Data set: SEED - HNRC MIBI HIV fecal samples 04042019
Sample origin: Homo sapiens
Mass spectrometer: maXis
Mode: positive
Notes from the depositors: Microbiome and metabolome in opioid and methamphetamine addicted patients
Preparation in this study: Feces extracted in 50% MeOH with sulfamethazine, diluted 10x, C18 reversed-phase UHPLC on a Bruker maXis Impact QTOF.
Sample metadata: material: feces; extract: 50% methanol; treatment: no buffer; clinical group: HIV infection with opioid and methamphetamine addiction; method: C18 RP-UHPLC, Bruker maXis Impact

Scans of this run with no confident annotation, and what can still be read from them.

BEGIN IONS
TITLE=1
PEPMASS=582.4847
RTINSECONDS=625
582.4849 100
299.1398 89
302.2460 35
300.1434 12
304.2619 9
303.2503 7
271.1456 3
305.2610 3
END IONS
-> Ion formula probably C36H65NNaO3+. Another ion of the same compound would help confirm this.

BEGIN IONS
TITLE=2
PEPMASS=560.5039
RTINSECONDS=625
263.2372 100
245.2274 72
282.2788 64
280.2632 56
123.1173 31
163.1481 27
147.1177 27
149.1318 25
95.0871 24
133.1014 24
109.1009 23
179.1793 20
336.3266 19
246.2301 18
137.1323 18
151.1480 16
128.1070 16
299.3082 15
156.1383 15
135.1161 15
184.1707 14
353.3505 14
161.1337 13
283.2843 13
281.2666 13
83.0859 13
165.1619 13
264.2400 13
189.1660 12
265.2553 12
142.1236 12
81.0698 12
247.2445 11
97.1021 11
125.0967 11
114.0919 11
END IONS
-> Ion formula probably C36H66NO3+. (p = 0.76).
Peak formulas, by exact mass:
  m/z 81.0698 C6H9+
  m/z 83.0859 C6H11+
  m/z 97.1021 C7H13+
  m/z 109.1009 C8H13+
  m/z 123.1173 C9H15+
  m/z 125.0967 C8H13O+
  m/z 133.1014 C10H13+
  m/z 137.1323 C10H17+
  m/z 147.1177 C11H15+
  m/z 151.1480 C11H19+
  m/z 156.1383 C9H18NO+
  m/z 161.1337 C12H17+
  m/z 163.1481 C12H19+
  m/z 179.1793 C13H23+
  m/z 184.1707 C11H22NO+
  m/z 245.2274 C18H29+
  m/z 247.2445 C18H31+
  m/z 263.2372 C18H31O+
  m/z 265.2553 C18H33O+
  m/z 280.2632 C18H34NO+
  m/z 282.2788 C18H36NO+
  m/z 336.3266 C22H42NO+

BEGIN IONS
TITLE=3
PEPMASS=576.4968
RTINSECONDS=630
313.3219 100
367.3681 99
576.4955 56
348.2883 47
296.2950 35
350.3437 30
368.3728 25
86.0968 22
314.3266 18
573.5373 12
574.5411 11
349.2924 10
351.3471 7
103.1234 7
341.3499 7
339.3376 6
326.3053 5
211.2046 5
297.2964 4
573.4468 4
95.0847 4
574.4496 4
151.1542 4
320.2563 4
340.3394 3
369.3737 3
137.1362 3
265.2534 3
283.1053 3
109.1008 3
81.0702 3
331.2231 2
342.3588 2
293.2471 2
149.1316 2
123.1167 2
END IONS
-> By mass alone: 103.1234 C5H15N2+, 86.0968 C5H12N+. Often a marker: 86.0968 (leucine or isoleucine immonium); isomers are possible. Formula: undetermined. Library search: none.

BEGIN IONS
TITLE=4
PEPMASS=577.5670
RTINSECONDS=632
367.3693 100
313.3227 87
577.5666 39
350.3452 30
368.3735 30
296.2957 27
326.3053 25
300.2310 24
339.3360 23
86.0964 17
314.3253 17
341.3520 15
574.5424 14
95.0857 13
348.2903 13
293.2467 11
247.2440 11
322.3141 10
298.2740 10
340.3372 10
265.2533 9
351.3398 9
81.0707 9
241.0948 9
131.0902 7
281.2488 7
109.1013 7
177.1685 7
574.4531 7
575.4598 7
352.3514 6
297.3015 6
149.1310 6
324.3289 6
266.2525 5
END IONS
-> By mass alone: 109.1013 C8H13+, 95.0857 C7H11+, 86.0964 C5H12N+, 81.0707 C6H9+. Often a marker: 86.0964 (leucine or isoleucine immonium); isomers are possible. Tentative formulas, best first: C37H73N2O2+ 0.16. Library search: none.

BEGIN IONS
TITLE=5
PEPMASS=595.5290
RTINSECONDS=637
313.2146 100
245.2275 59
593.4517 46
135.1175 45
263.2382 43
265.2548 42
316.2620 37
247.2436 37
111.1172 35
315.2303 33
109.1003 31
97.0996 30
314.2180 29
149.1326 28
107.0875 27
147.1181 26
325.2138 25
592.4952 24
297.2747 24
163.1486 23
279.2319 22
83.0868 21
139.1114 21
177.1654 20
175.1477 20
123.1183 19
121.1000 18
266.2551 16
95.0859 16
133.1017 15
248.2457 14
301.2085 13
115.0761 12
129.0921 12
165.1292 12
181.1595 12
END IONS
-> Ion formula probably C37H71O5+. Another ion of the same compound would help confirm this. (p = 0.62).
Peak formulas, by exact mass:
  m/z 83.0868 C6H11+
  m/z 95.0859 C7H11+
  m/z 111.1172 C8H15+
  m/z 115.0761 C6H11O2+
  m/z 123.1183 C9H15+
  m/z 129.0921 C7H13O2+
  m/z 133.1017 C10H13+
  m/z 135.1175 C10H15+
  m/z 139.1114 C9H15O+
  m/z 147.1181 C11H15+
  m/z 149.1326 C11H17+
  m/z 163.1486 C12H19+
  m/z 177.1654 C13H21+
  m/z 181.1595 C12H21O+
  m/z 245.2275 C18H29+
  m/z 247.2436 C18H31+
  m/z 263.2382 C18H31O+
  m/z 265.2548 C18H33O+
  m/z 279.2319 C18H31O2+

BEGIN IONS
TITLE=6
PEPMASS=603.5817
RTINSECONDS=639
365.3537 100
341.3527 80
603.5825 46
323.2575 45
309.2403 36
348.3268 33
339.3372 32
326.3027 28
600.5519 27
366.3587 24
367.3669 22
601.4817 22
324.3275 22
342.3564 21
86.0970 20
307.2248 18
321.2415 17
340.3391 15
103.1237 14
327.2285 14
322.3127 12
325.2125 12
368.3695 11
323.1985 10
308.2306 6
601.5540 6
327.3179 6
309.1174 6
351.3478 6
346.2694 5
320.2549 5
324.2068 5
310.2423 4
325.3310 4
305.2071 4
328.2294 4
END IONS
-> By mass alone: 103.1237 C5H15N2+, 86.0970 C5H12N+. Often a marker: 86.0970 (leucine or isoleucine immonium); isomers are possible. Formula: undetermined. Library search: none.

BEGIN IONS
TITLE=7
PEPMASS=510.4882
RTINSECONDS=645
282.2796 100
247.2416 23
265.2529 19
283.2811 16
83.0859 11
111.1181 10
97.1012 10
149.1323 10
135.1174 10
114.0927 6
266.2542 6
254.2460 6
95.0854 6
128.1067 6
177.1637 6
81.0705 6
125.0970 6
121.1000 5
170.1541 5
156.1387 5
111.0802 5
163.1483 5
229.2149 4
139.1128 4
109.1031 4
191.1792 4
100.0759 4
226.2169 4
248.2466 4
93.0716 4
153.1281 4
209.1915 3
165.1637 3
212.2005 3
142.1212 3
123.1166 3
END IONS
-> Likely formula C32H63NO3 ([M+H]+, ion C32H64NO3+). (p = 0.74).
Peak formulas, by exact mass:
  m/z 81.0705 C6H9+
  m/z 83.0859 C6H11+
  m/z 95.0854 C7H11+
  m/z 97.1012 C7H13+
  m/z 100.0759 C5H10NO+
  m/z 111.0802 C7H11O+
  m/z 111.1181 C8H15+
  m/z 114.0927 C6H12NO+
  m/z 125.0970 C8H13O+
  m/z 128.1067 C7H14NO+
  m/z 135.1174 C10H15+
  m/z 139.1128 C9H15O+
  m/z 149.1323 C11H17+
  m/z 156.1387 C9H18NO+
  m/z 163.1483 C12H19+
  m/z 170.1541 C10H20NO+
  m/z 177.1637 C13H21+
  m/z 191.1792 C14H23+
  m/z 265.2529 C18H33O+
  m/z 282.2796 C18H36NO+

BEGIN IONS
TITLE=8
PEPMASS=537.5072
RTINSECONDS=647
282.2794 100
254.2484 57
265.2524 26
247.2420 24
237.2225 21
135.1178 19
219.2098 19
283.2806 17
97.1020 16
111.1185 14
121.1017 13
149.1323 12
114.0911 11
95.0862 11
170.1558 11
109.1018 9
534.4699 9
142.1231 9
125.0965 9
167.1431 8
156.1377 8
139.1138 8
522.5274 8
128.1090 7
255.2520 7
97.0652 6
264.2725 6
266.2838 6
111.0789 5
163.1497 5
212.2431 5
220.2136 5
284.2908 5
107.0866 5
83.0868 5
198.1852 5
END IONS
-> By mass alone: 163.1497 C12H19+, 149.1323 C11H17+, 135.1178 C10H15+, 121.1017 C9H13+, 109.1018 C8H13+, 97.1020 C7H13+, 95.0862 C7H11+. Formula: undetermined. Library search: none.

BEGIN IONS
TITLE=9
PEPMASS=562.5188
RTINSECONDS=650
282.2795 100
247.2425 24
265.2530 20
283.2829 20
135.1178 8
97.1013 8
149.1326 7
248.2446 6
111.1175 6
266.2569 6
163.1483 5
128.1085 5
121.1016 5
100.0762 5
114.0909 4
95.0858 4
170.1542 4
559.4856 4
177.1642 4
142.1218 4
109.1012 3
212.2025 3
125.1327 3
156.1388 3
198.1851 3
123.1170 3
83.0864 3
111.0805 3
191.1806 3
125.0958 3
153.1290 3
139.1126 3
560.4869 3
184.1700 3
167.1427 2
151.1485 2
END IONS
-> Likely formula C36H67NO3 ([M+H]+, ion C36H68NO3+). (p = 0.73).
Peak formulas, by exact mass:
  m/z 95.0858 C7H11+
  m/z 97.1013 C7H13+
  m/z 100.0762 C5H10NO+
  m/z 111.1175 C8H15+
  m/z 114.0909 C6H12NO+
  m/z 121.1016 C9H13+
  m/z 128.1085 C7H14NO+
  m/z 135.1178 C10H15+
  m/z 149.1326 C11H17+
  m/z 163.1483 C12H19+
  m/z 170.1542 C10H20NO+
  m/z 177.1642 C13H21+
  m/z 247.2425 C18H31+
  m/z 265.2530 C18H33O+
  m/z 282.2795 C18H36NO+

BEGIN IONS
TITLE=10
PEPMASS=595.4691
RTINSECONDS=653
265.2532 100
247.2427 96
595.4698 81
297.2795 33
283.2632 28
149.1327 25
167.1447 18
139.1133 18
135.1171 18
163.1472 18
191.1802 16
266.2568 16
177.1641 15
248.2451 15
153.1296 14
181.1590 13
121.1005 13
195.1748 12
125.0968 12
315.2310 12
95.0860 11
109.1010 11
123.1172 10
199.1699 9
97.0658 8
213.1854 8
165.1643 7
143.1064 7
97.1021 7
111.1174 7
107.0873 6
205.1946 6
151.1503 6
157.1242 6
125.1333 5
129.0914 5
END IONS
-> By mass alone: 167.1447 C11H19O+, 165.1643 C12H21+, 149.1327 C11H17+, 135.1171 C10H15+, 125.1333 C9H17+, 125.0968 C8H13O+, 123.1172 C9H15+, 111.1174 C8H15+, 109.1010 C8H13+, 97.1021 C7H13+, 97.0658 C6H9O+, 95.0860 C7H11+. Formula: undetermined. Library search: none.

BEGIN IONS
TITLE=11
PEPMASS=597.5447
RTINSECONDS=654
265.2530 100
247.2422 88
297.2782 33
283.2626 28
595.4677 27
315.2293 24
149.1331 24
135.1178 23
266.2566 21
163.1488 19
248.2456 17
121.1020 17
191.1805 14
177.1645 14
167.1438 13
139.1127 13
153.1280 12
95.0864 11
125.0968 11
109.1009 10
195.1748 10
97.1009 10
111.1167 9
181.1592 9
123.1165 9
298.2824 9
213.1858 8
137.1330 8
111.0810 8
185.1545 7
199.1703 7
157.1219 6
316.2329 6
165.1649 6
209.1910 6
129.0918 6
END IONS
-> Likely formula C37H72O5 ([M+H]+, ion C37H73O5+). (p = 0.85).
Possible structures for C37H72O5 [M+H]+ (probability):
  (18-methoxy-18-oxooctadecan-7-yl) 12-hydroxyoctadecanoate, CCCCCCC(O)CCCCCCCCCCC(=O)OC(CCCCCC)CCCCCCCCCCC(=O)OC 0.26
  not listed 0.74
Peak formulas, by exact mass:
  m/z 95.0864 C7H11+
  m/z 97.1009 C7H13+
  m/z 109.1009 C8H13+
  m/z 111.0810 C7H11O+
  m/z 111.1167 C8H15+
  m/z 121.1020 C9H13+
  m/z 123.1165 C9H15+
  m/z 125.0968 C8H13O+
  m/z 129.0918 C7H13O2+
  m/z 135.1178 C10H15+
  m/z 137.1330 C10H17+
  m/z 139.1127 C9H15O+
  m/z 149.1331 C11H17+
  m/z 153.1280 C10H17O+
  m/z 163.1488 C12H19+
  m/z 165.1649 C12H21+
  m/z 167.1438 C11H19O+
  m/z 177.1645 C13H21+
  m/z 181.1592 C12H21O+
  m/z 185.1545 C11H21O2+
  m/z 191.1805 C14H23+
  m/z 195.1748 C13H23O+
  m/z 199.1703 C12H23O2+
  m/z 209.1910 C14H25O+
  m/z 213.1858 C13H25O2+
  m/z 247.2422 C18H31+
  m/z 265.2530 C18H33O+

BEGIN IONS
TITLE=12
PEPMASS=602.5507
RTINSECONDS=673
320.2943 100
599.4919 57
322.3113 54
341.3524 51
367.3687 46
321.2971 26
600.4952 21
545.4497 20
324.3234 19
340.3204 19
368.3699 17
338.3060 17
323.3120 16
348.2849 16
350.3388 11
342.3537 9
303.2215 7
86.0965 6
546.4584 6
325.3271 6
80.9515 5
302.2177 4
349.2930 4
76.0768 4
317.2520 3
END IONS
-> Ion formula probably C37H73NNaO3+. Another ion of the same compound would help confirm this.

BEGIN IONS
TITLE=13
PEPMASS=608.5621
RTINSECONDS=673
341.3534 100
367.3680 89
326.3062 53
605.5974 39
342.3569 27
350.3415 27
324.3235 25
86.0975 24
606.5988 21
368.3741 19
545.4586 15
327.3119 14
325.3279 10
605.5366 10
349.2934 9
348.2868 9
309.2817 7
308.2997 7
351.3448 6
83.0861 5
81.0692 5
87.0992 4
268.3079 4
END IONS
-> Ion formula probably C38H74NO4+.

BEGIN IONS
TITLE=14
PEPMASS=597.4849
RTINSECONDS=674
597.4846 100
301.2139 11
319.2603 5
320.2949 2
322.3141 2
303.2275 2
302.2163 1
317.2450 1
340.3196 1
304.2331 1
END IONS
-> Likely formula C37H66O4 ([M+Na]+, ion C37H66NaO4+). Another ion of the same compound would help confirm this. (p = 0.73).
Peak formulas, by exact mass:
  m/z 301.2139 C18H30NaO2+
  m/z 317.2450 C19H34NaO2+
  m/z 319.2603 C19H36NaO2+
  m/z 597.4846 C37H66NaO4+ precursor

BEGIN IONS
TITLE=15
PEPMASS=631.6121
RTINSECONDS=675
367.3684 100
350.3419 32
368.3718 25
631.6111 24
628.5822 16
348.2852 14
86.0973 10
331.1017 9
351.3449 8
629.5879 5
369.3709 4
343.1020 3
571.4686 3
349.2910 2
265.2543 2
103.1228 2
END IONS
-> Tentatively N-[5-[[(Z)-octadec-9-enoyl]amino]pentyl]octadec-9-enamide, CCCCCCCCC=CCCCCCCCC(=O)NCCCCCNC(=O)CCCCCCCC=CCCCCCCCC or a related isomer (C41H78N2O2, [M+H]+). (p = 0.61).
Possible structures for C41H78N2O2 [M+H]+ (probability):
  N-[5-[[(Z)-octadec-9-enoyl]amino]pentyl]octadec-9-enamide, CCCCCCCCC=CCCCCCCCC(=O)NCCCCCNC(=O)CCCCCCCC=CCCCCCCCC 0.61
  not listed 0.39
Peak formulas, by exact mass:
  m/z 86.0973 C5H12N+
  m/z 350.3419 C23H44NO+
  m/z 367.3684 C23H47N2O+
  m/z 631.6111 C41H79N2O2+ precursor
